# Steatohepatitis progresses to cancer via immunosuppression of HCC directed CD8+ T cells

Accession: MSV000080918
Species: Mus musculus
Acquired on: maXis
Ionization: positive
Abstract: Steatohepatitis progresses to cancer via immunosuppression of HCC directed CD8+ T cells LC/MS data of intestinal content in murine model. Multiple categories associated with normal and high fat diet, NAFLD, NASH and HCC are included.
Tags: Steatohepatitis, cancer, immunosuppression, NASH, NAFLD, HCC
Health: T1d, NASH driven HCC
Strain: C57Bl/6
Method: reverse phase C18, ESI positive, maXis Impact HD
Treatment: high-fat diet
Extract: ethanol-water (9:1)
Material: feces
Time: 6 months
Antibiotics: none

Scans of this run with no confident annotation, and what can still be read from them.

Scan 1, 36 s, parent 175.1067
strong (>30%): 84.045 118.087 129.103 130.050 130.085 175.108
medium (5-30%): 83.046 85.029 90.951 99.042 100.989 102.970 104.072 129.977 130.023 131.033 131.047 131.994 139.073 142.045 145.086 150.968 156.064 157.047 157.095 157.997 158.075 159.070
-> C7H15N2O3+; most likely C7H14N2O3 as [M+H]+. No structure assigned.

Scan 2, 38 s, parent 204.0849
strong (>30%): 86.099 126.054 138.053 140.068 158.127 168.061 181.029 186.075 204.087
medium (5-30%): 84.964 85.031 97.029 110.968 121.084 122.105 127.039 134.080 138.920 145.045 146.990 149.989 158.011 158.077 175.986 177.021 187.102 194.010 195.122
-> Composition C8H14NO5+; not identified further.

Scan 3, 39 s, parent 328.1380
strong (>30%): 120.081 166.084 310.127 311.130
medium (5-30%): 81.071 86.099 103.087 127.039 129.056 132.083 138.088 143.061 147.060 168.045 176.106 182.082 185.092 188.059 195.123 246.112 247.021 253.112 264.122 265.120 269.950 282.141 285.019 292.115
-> C15H22NO7+; most likely C15H21NO7 as [M+H]+. No structure assigned. Confidence 0.81.
Assigned peaks: 81.071 C6H9+; 120.081 C8H10N+; 127.039 C6H7O3+; 168.045 C11H6NO+; 176.106 C11H14NO+; 246.112 C14H16NO3+ loss of CH6O4; 264.122 C14H18NO4+ loss of CH2O2 + H2O; 292.115 C15H18NO5+ loss of 2 H2O; 310.127 C15H20NO6+ loss of H2O

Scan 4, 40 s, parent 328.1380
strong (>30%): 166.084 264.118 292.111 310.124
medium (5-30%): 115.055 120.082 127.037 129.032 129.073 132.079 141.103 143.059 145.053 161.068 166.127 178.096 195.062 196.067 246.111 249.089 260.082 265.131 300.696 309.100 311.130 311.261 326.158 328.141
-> C15H22NO7+; most likely C15H21NO7 as [M+H]+. No structure assigned.

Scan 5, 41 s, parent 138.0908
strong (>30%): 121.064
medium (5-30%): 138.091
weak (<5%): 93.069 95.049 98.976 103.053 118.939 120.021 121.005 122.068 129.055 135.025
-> Composition C8H12NO+; not identified further. This scan alone may not settle the call. Confidence 0.98.
Assigned peaks: 121.064 C8H9O+ loss of NH3; 138.091 precursor

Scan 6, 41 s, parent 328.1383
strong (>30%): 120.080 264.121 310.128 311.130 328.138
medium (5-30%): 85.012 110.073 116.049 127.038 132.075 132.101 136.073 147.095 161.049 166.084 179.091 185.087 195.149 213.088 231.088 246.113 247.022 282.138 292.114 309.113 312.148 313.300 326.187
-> C15H22NO7+; most likely C15H21NO7 as [M+H]+. No structure assigned. Confidence 0.83.
Assigned peaks: 116.049 C8H6N+; 120.080 C8H10N+; 127.038 C6H7O3+; 132.101 C6H14NO2+; 179.091 C7H15O5+; 246.113 C14H16NO3+ loss of CH6O4; 264.121 C14H18NO4+ loss of CH2O2 + H2O; 310.128 C15H20NO6+ loss of H2O; 328.138 precursor

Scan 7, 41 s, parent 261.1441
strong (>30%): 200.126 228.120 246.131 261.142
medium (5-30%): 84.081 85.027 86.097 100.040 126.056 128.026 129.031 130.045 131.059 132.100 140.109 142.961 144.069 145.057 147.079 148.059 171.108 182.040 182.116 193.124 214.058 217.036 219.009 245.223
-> C11H21N2O5+; most likely C11H20N2O5 as [M+H]+. No structure assigned.

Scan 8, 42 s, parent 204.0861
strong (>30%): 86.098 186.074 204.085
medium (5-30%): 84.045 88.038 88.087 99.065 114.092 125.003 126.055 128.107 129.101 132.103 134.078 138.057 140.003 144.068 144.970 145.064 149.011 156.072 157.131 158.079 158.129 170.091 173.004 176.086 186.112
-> C8H14NO5+; most likely C8H13NO5 as [M+H]+. No structure assigned.

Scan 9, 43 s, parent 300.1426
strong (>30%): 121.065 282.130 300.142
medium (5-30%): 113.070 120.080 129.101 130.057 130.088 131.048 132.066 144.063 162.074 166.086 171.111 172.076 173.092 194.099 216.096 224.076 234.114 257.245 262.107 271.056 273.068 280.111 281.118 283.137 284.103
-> Ion formula probably C14H22NO6+. This scan alone may not settle the call.

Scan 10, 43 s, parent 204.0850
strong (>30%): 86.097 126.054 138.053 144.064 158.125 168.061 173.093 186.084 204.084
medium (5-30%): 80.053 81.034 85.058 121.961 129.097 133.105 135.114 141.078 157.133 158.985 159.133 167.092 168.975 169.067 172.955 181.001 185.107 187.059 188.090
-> Composition C8H14NO5+; not identified further.

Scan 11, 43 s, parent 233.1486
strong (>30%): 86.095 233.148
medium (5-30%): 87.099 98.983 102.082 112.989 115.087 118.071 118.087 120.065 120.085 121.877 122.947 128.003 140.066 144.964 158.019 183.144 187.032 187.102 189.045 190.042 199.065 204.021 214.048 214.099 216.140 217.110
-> C10H21N2O4+; most likely C10H20N2O4 as [M+H]+. No structure assigned.

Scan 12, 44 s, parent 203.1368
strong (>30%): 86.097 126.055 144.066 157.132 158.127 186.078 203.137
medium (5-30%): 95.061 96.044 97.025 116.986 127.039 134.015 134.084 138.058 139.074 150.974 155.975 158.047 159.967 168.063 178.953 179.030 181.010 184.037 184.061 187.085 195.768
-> Composition C9H19N2O3+; not identified further. This scan alone may not settle the call.

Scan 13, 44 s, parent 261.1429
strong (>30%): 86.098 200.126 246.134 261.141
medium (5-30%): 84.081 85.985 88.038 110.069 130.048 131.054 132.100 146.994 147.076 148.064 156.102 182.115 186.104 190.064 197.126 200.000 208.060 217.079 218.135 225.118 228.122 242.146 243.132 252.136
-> Ion formula probably C11H21N2O5+.

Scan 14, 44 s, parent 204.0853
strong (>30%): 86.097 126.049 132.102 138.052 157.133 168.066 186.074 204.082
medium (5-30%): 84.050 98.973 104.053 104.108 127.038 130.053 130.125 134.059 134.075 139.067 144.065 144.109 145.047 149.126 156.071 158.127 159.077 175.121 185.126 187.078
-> C8H14NO5+; most likely C8H13NO5 as [M+H]+. No structure assigned.

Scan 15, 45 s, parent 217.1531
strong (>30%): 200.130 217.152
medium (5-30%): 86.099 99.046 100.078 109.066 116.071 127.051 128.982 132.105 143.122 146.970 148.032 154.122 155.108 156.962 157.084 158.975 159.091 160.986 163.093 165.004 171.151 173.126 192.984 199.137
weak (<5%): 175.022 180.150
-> Ion formula probably C10H21N2O3+. This scan alone may not settle the call.

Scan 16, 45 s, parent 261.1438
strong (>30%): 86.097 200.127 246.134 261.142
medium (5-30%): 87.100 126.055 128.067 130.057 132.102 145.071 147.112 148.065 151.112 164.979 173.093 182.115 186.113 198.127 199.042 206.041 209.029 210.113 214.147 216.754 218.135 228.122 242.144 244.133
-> C11H21N2O5+; most likely C11H20N2O5 as [M+H]+. No structure assigned. Confidence 0.81.
Assigned peaks: 86.097 C5H12N+; 126.055 C6H8NO2+; 132.102 C6H14NO2+; 147.112 C6H15N2O2+; 151.112 C10H15O+; 200.127 C10H18NO3+ loss of CH3NO2; 261.142 precursor

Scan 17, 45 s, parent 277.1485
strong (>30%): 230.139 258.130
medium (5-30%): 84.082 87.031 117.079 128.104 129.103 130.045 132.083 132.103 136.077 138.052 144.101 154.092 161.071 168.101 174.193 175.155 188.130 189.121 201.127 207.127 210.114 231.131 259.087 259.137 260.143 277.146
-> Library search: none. No confident formula.

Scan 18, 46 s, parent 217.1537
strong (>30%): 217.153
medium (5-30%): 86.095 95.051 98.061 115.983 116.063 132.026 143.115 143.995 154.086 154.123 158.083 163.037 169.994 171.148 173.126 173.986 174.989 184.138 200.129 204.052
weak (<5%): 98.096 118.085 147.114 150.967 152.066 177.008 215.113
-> C10H21N2O3+; most likely C10H20N2O3 as [M+H]+. No structure assigned.

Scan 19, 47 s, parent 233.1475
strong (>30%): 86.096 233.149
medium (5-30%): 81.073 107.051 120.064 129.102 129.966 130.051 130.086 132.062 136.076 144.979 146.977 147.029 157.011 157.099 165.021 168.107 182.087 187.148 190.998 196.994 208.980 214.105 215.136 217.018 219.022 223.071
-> C10H21N2O4+; most likely C10H20N2O4 as [M+H]+. No structure assigned.
